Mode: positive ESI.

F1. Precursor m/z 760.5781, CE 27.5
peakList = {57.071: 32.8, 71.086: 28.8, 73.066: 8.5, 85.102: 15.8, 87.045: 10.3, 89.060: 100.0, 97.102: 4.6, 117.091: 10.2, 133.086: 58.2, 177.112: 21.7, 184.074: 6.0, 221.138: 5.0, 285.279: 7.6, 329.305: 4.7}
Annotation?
[M+NH4]+ of C38H78O13; a weak lead is CCCCCCCCCCCCCCOCCOCCOCCOCCOCCOCCOCCOCCOCCOCCOCCOCCO or something close to it. (p = 0.52).
Peaks: 57.071 C4H9+; 71.086 C5H11+; 73.066 C4H9O+; 85.102 C6H13+; 87.045 C4H7O2+; 89.060 C4H9O2+; 97.102 C7H13+; 117.091 C6H13O2+; 133.086 C6H13O3+; 177.112 C8H17O4+; 285.279 C18H37O2+; 329.305 C20H41O3+
Structure candidates for C38H78O13 [M+NH4]+, most likely first: 52% CCCCCCCCCCCCCCOCCOCCOCCOCCOCCOCCOCCOCCOCCOCCOCCOCCO; 48% not listed

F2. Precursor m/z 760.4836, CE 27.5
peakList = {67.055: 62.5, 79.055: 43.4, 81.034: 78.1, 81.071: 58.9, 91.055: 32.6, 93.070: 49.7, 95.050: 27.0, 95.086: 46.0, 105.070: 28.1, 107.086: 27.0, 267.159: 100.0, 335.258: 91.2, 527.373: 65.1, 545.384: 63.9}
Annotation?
Fragments with one fitting formula: 107.086 C8H11+, 105.070 C8H9+, 95.086 C7H11+, 95.050 C6H7O+, 93.070 C7H9+, 91.055 C7H7+, 81.071 C6H9+, 81.034 C5H5O+, 79.055 C6H7+. Possible markers: 91.055 (benzyl or tropylium). No confident formula. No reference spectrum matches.

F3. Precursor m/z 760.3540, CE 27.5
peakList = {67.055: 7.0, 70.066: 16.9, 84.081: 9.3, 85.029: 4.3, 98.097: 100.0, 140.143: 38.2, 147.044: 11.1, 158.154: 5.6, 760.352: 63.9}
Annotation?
Fragments with one fitting formula: 158.154 C9H20NO+, 140.143 C9H18N+, 98.097 C6H12N+, 84.081 C5H10N+. No confident formula. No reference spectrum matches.

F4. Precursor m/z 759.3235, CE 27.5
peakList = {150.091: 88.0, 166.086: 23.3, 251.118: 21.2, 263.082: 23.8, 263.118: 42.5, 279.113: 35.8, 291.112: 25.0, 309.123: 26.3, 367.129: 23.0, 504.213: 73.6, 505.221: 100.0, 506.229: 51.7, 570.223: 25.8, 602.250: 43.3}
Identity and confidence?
Ion formula probably C40H47N4O11+. (p = 0.76).
Peaks: 150.091 C9H12NO+; 166.086 C9H12NO2+; 251.118 C16H15N2O+; 263.082 C16H11N2O2+; 263.118 C17H15N2O+; 279.113 C17H15N2O2+; 309.123 C15H19NO6+•; 367.129 C20H19N2O5+; 504.213 C25H32N2O9+•; 505.221 C25H33N2O9+; 506.229 C28H32N3O6+; 570.223 C29H34N2O10+•

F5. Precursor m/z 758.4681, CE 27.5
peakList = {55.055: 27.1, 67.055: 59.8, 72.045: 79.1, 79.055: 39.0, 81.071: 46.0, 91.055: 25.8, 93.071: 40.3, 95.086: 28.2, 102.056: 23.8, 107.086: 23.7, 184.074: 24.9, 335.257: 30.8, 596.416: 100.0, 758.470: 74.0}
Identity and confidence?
Ion formula probably C39H68NO13+. (p = 0.77).
Peaks: 55.055 C4H7+; 67.055 C5H7+; 72.045 C3H6NO+; 79.055 C6H7+; 81.071 C6H9+; 91.055 C7H7+; 93.071 C7H9+; 95.086 C7H11+; 102.056 C4H8NO2+; 107.086 C8H11+; 184.074 C9H12O4+•; 596.416 C33H58NO8+; 758.470 precursor

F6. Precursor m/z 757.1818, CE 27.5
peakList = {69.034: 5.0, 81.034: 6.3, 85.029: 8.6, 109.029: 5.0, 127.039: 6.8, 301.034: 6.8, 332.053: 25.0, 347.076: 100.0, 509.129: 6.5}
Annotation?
C32H37O21+; most likely C32H36O21 as [M+H]+. No structure assigned.

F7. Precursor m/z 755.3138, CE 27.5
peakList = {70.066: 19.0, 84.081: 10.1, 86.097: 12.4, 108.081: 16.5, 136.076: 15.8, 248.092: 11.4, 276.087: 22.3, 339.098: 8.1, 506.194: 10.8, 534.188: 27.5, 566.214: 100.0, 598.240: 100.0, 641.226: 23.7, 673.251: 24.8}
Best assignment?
Fragments with one fitting formula: 136.076 C8H10NO+, 108.081 C7H10N+, 86.097 C5H12N+, 84.081 C5H10N+. Possible markers: 136.076 (tyrosine immonium). No confident formula. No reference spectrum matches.

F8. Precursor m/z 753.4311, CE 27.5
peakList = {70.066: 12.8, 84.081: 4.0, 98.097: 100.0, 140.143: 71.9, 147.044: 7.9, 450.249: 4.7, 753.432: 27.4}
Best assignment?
Fragments with one fitting formula: 140.143 C9H18N+, 98.097 C6H12N+. No confident formula. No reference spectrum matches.

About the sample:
Organism listed for the study: Sedum alfredii
Mass spectrometer: Q Exactive
Project: Reference metabolome of Sedum alfredii, several tissues, redundant spectra removed
